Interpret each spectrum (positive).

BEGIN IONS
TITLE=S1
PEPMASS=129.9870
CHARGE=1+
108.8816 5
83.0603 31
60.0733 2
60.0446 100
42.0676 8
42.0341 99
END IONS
No annotation. tR 1097 s.

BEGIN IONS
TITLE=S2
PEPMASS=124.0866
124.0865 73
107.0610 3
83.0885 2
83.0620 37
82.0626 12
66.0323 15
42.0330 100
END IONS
Composition C6H10N3+; not identified further. This scan alone may not settle the call. Estimated probability 0.98. tR 1099 s.
Assigned peaks: 42.0330: C2H4N+ loss of C4H6N2; 124.0865: precursor

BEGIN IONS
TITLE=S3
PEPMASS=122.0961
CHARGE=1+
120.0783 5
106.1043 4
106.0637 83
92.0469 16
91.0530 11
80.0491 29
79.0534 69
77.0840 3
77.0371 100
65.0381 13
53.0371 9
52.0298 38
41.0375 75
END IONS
C8H12N+; most likely C8H11N as [M+H]+. No structure assigned. Class: Pyridines and derivatives. This scan alone may not settle the call. Estimated probability 0.93. tR 1100 s.
Assigned peaks: 41.0375: C3H5+ loss of C5H7N; 65.0381: C5H5+ loss of C3H7N; 79.0534: C6H7+ loss of C2H5N; 80.0491: C5H6N+ loss of C3H6
Structure candidates for C8H11N [M+H]+, most likely first: 2,4,6-Trimethylpyridine, Cc1cc(C)nc(C)c1 (13%); 2,3,6-trimethylpyridine, Cc1ccc(C)c(C)n1 (4%); something else (83%)

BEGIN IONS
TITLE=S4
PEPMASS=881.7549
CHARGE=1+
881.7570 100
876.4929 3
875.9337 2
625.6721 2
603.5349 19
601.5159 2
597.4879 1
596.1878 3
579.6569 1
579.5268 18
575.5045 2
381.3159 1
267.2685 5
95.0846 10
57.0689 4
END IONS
Tentative composition C55H102NaO6+. tR 1102 s.
Assigned peaks: 57.0689: C4H9+; 95.0846: C7H11+; 267.2685: C18H35O+; 381.3159: C27H41O+; 575.5045: C37H67O4+; 603.5349: C39H71O4+; 881.7570: precursor

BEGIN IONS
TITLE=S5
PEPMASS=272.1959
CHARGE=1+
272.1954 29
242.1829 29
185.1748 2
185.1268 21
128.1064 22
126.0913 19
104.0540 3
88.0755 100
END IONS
Low-mass fragments fit 126.0913 C7H12NO+, 88.0755 C4H10NO+. Ranked ion formulas (unconfirmed): C13H26N3O3+ (59% of fragment height). tR 1103 s.

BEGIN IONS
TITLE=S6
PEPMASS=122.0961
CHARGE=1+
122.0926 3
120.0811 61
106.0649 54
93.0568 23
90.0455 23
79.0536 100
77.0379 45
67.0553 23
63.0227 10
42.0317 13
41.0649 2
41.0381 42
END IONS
C8H12N+; most likely C8H11N as [M+H]+. No structure assigned. This scan alone may not settle the call. Estimated probability 0.89. tR 1104 s.
Assigned peaks: 41.0381: C3H5+ loss of C5H7N; 63.0227: C5H3+ loss of C3H9N; 77.0379: C6H5+ loss of C2H7N; 79.0536: C6H7+ loss of C2H5N; 90.0455: C7H6+•; 93.0568: C6H7N+•; 106.0649: C7H8N+ loss of CH4
Structure candidates for C8H11N [M+H]+, most likely first: 2,4,6-Trimethylpyridine, Cc1cc(C)nc(C)c1 (29%); 2,3,6-trimethylpyridine, Cc1ccc(C)c(C)n1 (5%); 2,3,5-Trimethylpyridine, Cc1cnc(C)c(C)c1 (4%); 2,4,5-trimethylpyridine, Cc1cc(C)c(C)cn1 (3%); something else (59%)

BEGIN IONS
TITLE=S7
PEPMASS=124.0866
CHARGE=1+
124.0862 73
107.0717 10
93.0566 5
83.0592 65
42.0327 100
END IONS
Composition C6H10N3+; not identified further. This scan alone may not settle the call. Estimated probability 0.96. tR 1108 s.
Assigned peaks: 42.0327: C2H4N+ loss of C4H6N2; 124.0862: precursor

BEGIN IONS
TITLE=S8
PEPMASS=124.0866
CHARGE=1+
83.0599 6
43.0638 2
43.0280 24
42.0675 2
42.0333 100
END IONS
Likely 3,3'-Iminobispropanenitrile, N#CCCNCCC#N (C6H9N3, [M+H]+). Class: Organonitrogen compounds. Estimated probability 0.71. tR 1108 s.
Assigned peaks: 42.0333: C2H4N+ loss of C4H6N2; 83.0599: C4H7N2+ loss of C2H3N
Structure candidates for C6H9N3 [M+H]+, most likely first: 3,3'-Iminobispropanenitrile, N#CCCNCCC#N (71%); 2-amino-4,6-dimethylpyrimidine, Cc1cc(C)nc(N)n1 (10%); 2,5-dimethylpyrimidin-4-amine, Cc1ncc(C)c(N)n1 (4%); something else (15%)

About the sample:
Species: Aspergillus section Flavi
Acquired on: Agilent Quadrupole Time-of-Flight LC/MS
Extract: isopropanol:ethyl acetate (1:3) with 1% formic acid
Material: agar culture plugs
Medium: Czapek yeast agar (CYA)
Time: 7 days
Title: Chemodiversity in Aspergillus section Flavi
MassIVE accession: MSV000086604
